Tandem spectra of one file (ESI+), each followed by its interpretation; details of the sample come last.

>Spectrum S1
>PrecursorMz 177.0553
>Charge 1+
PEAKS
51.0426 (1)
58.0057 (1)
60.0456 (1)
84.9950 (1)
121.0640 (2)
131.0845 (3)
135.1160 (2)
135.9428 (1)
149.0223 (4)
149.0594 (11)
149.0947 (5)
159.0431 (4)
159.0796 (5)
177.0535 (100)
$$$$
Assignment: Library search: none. No confident formula. Losses from the precursor: CO to 149.0594. Fragments with one fitting formula: 121.0640 C8H9O+. Eluted at 0.0 min.

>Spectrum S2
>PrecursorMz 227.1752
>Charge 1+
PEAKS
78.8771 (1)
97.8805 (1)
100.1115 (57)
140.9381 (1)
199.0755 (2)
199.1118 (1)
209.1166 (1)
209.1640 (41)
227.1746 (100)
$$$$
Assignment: [M+H]+ of C12H22N2O2; best candidate, uncertain: 1,8-diazacyclotetradecane-2,7-dione, O=C1CCCCC(=O)NCCCCCCN1. Estimated probability 0.63. Eluted at 0.0 min.
Candidates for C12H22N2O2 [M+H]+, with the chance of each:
- 1,8-diazacyclotetradecane-2,7-dione, O=C1CCCCC(=O)NCCCCCCN1 (0.63)
- something else (0.37)
Peak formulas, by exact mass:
- 227.1746 C12H23N2O2+ precursor
- 209.1640 C12H21N2O+ (loss of H2O)
- 100.1115 C6H14N+ (loss of C6H9NO2)

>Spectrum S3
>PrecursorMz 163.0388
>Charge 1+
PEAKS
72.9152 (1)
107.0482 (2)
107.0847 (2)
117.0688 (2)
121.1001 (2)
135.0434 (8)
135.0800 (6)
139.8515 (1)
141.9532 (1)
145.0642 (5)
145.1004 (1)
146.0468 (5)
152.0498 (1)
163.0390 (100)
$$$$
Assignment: Ion formula probably C9H7O3+. May be an in-source fragment. Eluted at 0.1 min.

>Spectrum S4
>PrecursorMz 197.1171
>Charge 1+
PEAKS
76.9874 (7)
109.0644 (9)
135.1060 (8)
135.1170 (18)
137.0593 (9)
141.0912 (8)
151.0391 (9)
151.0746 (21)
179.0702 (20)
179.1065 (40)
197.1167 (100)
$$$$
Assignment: Likely Loliolide, CC1(C)CC(O)CC2(C)OC(=O)C=C12 or a close isomer (C11H16O3, [M+H]+). Estimated probability 0.76. Eluted at 0.4 min.
Candidates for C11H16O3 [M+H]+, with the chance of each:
- Loliolide, CC1(C)CC(O)CC2(C)OC(=O)C=C12 (0.42)
- something else (0.58)
Peak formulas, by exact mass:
- 197.1167 C11H17O3+ precursor
- 179.1065 C11H15O2+ (loss of H2O)
- 151.0746 C9H11O2+ (loss of C2H6O)
- 141.0912 C8H13O2+ (loss of C3H4O)
- 137.0593 C8H9O2+ (loss of C3H8O)
- 135.1170 C10H15+ (loss of CH2O3)
- 109.0644 C7H9O+ (loss of C4H8O2)

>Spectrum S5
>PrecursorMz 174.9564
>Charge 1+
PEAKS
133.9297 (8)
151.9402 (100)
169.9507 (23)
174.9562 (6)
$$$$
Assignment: Likely inorganic or metal-containing ion. Estimated probability 0.80. Eluted at 0.7 min.

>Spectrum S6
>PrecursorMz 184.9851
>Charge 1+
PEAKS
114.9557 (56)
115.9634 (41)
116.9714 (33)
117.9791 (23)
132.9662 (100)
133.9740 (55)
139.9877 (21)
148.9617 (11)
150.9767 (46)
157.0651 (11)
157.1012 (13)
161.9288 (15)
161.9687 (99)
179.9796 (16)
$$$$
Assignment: Likely inorganic or metal-containing ion. Estimated probability 0.80. Eluted at 0.7 min.

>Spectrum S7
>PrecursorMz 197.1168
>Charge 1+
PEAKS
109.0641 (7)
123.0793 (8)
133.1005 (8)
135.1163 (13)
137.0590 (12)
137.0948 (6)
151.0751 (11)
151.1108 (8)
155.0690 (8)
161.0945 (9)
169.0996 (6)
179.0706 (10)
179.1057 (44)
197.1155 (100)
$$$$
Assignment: Tentatively Loliolide, CC1(C)CC(O)CC2(C)OC(=O)C=C12 or a related isomer (C11H16O3, [M+H]+). Estimated probability 0.53. Eluted at 0.8 min.
Candidates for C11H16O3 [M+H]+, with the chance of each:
- Loliolide, CC1(C)CC(O)CC2(C)OC(=O)C=C12 (0.24)
- something else (0.76)
Peak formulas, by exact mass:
- 197.1155 C11H17O3+ precursor
- 179.1057 C11H15O2+ (loss of H2O)
- 161.0945 C11H13O+ (loss of 2 H2O)
- 155.0690 C8H11O3+ (loss of C3H6)
- 151.1108 C10H15O+ (loss of CH2O2)
- 151.0751 C9H11O2+ (loss of C2H6O)
- 137.0948 C9H13O+ (loss of C2H4O2)
- 137.0590 C8H9O2+ (loss of C3H8O)
- 135.1163 C10H15+ (loss of CH2O3)
- 133.1005 C10H13+ (loss of CH2O2 + H2O)
- 123.0793 C8H11O+ (loss of C3H6O2)
- 109.0641 C7H9O+ (loss of C4H8O2)

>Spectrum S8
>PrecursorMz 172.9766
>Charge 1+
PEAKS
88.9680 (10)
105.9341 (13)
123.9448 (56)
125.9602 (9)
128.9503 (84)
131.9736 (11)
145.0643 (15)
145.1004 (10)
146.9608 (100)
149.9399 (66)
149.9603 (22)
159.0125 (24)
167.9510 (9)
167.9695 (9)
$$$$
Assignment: Likely inorganic or metal-containing ion. Estimated probability 0.80. Eluted at 0.8 min.

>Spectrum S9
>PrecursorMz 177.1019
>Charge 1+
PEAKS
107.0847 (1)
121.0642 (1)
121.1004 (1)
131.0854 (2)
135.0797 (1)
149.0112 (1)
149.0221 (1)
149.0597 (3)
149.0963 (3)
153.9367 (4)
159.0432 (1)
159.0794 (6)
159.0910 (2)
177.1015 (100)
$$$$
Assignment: Ion formula probably C10H13N2O+. Eluted at 0.9 min.

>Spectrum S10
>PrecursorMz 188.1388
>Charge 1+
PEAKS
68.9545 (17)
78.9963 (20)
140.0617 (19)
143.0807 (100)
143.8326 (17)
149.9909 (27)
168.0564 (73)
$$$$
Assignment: Ion formula probably C8H18N3O2+. Eluted at 1.0 min.

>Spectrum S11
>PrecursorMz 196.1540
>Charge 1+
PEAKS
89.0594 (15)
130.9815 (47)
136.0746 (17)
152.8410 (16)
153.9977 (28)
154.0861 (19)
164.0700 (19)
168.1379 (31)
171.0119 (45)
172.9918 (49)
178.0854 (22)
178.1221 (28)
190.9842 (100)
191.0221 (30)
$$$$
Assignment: Ion formula probably C8H22NO4+. The call may need more than this one scan. Eluted at 1.0 min.

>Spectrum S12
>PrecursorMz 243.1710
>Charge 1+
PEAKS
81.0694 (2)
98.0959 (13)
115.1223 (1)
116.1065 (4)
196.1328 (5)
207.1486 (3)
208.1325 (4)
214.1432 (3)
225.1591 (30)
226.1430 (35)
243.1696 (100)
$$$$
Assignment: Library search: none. No confident formula. Fragments with one fitting formula: 116.1065 C6H14NO+, 98.0959 C6H12N+, 81.0694 C6H9+. Eluted at 1.1 min.

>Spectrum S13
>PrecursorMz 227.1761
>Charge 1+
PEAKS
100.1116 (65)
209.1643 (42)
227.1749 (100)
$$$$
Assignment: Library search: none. No confident formula. Losses from the precursor: H2O to 209.1643. Fragments with one fitting formula: 100.1116 C6H14N+. Eluted at 1.1 min.

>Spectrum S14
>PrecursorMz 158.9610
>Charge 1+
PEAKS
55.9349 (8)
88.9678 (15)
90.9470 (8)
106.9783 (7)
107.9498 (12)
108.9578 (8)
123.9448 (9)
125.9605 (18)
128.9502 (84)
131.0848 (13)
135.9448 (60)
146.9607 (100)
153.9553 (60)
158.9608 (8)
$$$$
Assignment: Likely inorganic or metal-containing ion. Estimated probability 0.80. Eluted at 1.2 min.

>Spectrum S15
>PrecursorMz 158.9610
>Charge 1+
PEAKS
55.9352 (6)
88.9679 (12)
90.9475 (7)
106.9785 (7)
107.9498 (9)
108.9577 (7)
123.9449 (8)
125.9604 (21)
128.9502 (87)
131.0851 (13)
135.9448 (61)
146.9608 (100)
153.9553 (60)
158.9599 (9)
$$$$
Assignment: Likely inorganic or metal-containing ion. Estimated probability 0.80. Eluted at 1.5 min.

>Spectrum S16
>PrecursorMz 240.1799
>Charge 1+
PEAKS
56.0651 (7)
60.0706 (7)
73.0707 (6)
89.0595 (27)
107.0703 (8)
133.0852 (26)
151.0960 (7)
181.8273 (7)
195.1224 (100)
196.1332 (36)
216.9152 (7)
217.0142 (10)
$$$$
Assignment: [M+NH4]+ of C10H22O5; best candidate, uncertain: 3,6,9,12-Tetraoxatetradecan-1-ol, CCOCCOCCOCCOCCO. Likely class: Organooxygen compounds. Estimated probability 0.69. Eluted at 1.5 min.
Candidates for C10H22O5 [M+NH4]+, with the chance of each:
- 3,6,9,12-Tetraoxatetradecan-1-ol, CCOCCOCCOCCOCCO (0.69)
- something else (0.31)
Peak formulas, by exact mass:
- 195.1224 C8H19O5+ (loss of C2H7N)
- 151.0960 C6H15O4+ (loss of C4H11NO)
- 107.0703 C4H11O3+ (loss of C6H15NO2)
- 89.0595 C4H9O2+ (loss of C6H17NO3)

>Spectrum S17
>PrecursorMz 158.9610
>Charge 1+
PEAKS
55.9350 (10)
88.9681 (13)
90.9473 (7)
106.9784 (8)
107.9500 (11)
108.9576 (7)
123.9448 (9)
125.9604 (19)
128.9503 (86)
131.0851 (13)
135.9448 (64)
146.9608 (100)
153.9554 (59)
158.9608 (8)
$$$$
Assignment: Likely inorganic or metal-containing ion. Estimated probability 0.80. Eluted at 1.7 min.

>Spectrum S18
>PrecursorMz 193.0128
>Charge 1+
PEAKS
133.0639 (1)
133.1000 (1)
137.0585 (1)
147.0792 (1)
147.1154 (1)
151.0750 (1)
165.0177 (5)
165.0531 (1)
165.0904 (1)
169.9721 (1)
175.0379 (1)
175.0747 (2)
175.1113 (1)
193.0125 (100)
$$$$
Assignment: Ion formula probably C9H5O5+. This scan alone may not settle the call. Eluted at 1.8 min.

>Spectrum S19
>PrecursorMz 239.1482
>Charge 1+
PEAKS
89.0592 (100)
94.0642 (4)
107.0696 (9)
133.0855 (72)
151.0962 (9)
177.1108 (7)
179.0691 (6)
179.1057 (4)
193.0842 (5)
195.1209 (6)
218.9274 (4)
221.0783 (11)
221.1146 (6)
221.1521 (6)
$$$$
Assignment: Tentatively pentaethylene glycol, OCCOCCOCCOCCOCCO or a related isomer (C10H22O6, [M+H]+). This scan alone may not settle the call. Estimated probability 0.54. Eluted at 1.9 min.
Candidates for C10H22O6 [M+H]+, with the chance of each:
- pentaethylene glycol, OCCOCCOCCOCCOCCO (0.46)
- something else (0.54)
Peak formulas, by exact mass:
- 177.1108 C8H17O4+ (loss of C2H6O2)
- 151.0962 C6H15O4+ (loss of C4H8O2)
- 133.0855 C6H13O3+ (loss of C4H10O3)
- 107.0696 C4H11O3+ (loss of C6H12O3)
- 89.0592 C4H9O2+ (loss of C6H14O4)

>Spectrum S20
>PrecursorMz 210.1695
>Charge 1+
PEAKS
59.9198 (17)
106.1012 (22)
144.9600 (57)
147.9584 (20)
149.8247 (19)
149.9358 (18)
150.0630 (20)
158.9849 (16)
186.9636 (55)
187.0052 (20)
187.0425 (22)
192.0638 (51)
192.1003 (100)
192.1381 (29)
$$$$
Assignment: Ion formula probably C9H24NO4+. Another ion of the same compound would help confirm this. Eluted at 1.9 min.

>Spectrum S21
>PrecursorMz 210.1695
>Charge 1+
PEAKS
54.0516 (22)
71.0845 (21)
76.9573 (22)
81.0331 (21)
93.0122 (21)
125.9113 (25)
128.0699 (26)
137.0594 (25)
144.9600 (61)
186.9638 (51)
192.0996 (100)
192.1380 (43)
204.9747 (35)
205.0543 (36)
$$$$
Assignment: Ion formula probably C9H24NO4+. Another ion of the same compound would help confirm this. Eluted at 2.0 min.

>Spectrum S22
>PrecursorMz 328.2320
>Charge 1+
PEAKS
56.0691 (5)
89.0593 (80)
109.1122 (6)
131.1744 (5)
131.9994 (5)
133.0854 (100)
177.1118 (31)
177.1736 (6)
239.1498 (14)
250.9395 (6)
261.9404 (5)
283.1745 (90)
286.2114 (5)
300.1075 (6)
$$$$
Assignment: [M+NH4]+ of C14H30O7; best candidate, uncertain: CCOCCOCCOCCOCCOCCOCCO. Estimated probability 0.62. Eluted at 2.3 min.
Candidates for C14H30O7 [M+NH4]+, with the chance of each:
- CCOCCOCCOCCOCCOCCOCCO (0.62)
- something else (0.38)
Peak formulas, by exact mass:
- 283.1745 C12H27O7+ (loss of C2H7N)
- 177.1118 C8H17O4+ (loss of C6H17NO3)
- 133.0854 C6H13O3+ (loss of C8H21NO4)
- 89.0593 C4H9O2+

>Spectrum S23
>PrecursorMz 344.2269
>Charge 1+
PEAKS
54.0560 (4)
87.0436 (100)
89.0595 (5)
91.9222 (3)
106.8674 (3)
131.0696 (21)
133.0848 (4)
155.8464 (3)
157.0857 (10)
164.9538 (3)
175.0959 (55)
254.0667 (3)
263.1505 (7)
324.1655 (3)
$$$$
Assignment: [M+NH4]+ of C14H30O8; best candidate, uncertain: heptaethylene glycol, OCCOCCOCCOCCOCCOCCOCCO. Estimated probability 0.66. Eluted at 2.3 min.
Candidates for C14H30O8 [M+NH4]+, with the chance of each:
- heptaethylene glycol, OCCOCCOCCOCCOCCOCCOCCO (0.66)
- something else (0.34)
Peak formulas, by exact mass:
- 175.0959 C8H15O4+ (loss of C6H19NO4)
- 157.0857 C8H13O3+ (loss of C6H21NO5)
- 131.0696 C6H11O3+
- 89.0595 C4H9O2+
- 87.0436 C4H7O2+

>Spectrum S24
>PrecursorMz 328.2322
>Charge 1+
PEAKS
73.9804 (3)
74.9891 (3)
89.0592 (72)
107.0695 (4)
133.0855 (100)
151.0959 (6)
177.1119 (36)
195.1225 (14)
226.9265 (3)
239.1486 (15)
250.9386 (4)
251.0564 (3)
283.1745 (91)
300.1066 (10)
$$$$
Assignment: [M+NH4]+ of C14H30O7; best candidate, uncertain: CCOCCOCCOCCOCCOCCOCCO. Estimated probability 0.62. Eluted at 2.4 min.
Candidates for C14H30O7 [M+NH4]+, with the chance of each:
- CCOCCOCCOCCOCCOCCOCCO (0.62)
- something else (0.38)
Peak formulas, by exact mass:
- 283.1745 C12H27O7+ (loss of C2H7N)
- 239.1486 C10H23O6+ (loss of C4H11NO)
- 195.1225 C8H19O5+ (loss of C6H15NO2)
- 177.1119 C8H17O4+ (loss of C6H17NO3)
- 151.0959 C6H15O4+ (loss of C8H19NO3)
- 133.0855 C6H13O3+ (loss of C8H21NO4)
- 89.0592 C4H9O2+

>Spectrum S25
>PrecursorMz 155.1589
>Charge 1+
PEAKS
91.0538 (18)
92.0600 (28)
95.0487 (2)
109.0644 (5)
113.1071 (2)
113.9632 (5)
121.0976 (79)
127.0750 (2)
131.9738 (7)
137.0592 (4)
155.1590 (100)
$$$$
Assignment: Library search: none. No confident formula. Eluted at 2.4 min.

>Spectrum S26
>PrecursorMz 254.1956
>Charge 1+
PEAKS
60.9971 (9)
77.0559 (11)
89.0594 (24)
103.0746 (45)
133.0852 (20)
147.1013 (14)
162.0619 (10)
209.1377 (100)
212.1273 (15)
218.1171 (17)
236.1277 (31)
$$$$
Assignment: C11H28NO5+; most likely C11H24O5 as [M+NH4]+. No structure assigned. Likely class: Organooxygen compounds. This scan alone may not settle the call. Estimated probability 0.77. Eluted at 2.5 min.
Candidates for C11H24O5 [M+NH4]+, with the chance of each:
- 1-[2-[2-(2-ethoxyethoxy)ethoxy]ethoxy]-2-methoxyethane, CCOCCOCCOCCOCCOC (0.11)
- something else (0.89)
Peak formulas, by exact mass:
- 209.1377 C9H21O5+ (loss of C2H7N)
- 133.0852 C6H13O3+ (loss of C5H15NO2)
- 103.0746 C5H11O2+ (loss of C6H17NO3)
- 89.0594 C4H9O2+ (loss of C7H19NO3)

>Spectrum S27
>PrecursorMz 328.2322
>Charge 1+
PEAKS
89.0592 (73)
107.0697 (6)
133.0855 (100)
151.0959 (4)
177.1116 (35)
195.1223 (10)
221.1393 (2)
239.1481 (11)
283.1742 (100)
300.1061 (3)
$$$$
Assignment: [M+NH4]+ of C14H30O7; best candidate, uncertain: CCOCCOCCOCCOCCOCCOCCO. Likely class: Organooxygen compounds. Estimated probability 0.63. Eluted at 2.6 min.
Candidates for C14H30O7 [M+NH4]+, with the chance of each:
- CCOCCOCCOCCOCCOCCOCCO (0.63)
- something else (0.37)
Peak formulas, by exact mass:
- 283.1742 C12H27O7+ (loss of C2H7N)
- 239.1481 C10H23O6+ (loss of C4H11NO)
- 195.1223 C8H19O5+ (loss of C6H15NO2)
- 177.1116 C8H17O4+ (loss of C6H17NO3)
- 151.0959 C6H15O4+ (loss of C8H19NO3)
- 133.0855 C6H13O3+ (loss of C8H21NO4)
- 107.0697 C4H11O3+
- 89.0592 C4H9O2+

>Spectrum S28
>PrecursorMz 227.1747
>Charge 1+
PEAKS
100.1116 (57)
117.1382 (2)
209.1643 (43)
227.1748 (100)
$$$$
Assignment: [M+H]+ of C12H22N2O2; best candidate, uncertain: 1,8-diazacyclotetradecane-2,7-dione, O=C1CCCCC(=O)NCCCCCCN1. Estimated probability 0.64. Eluted at 2.7 min.
Candidates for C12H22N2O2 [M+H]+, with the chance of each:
- 1,8-diazacyclotetradecane-2,7-dione, O=C1CCCCC(=O)NCCCCCCN1 (0.64)
- something else (0.36)
Peak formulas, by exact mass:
- 227.1748 C12H23N2O2+ precursor
- 209.1643 C12H21N2O+ (loss of H2O)
- 100.1116 C6H14N+ (loss of C6H9NO2)

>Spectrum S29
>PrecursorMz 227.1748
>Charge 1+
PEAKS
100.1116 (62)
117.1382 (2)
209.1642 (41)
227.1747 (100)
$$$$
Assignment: [M+H]+ of C12H22N2O2; best candidate, uncertain: 1,8-diazacyclotetradecane-2,7-dione, O=C1CCCCC(=O)NCCCCCCN1. Estimated probability 0.65. Eluted at 2.7 min.
Candidates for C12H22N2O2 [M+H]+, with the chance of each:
- 1,8-diazacyclotetradecane-2,7-dione, O=C1CCCCC(=O)NCCCCCCN1 (0.65)
- something else (0.35)
Peak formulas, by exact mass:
- 227.1747 C12H23N2O2+ precursor
- 209.1642 C12H21N2O+ (loss of H2O)
- 100.1116 C6H14N+ (loss of C6H9NO2)

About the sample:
Source given for the study: environmental samples
Acquired on: LTQ Orbitrap Elite
Study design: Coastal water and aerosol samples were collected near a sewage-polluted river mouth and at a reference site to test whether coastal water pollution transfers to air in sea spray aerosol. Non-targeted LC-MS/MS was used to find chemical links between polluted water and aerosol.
Sample metadata: material: sea spray aerosol on filter
Study: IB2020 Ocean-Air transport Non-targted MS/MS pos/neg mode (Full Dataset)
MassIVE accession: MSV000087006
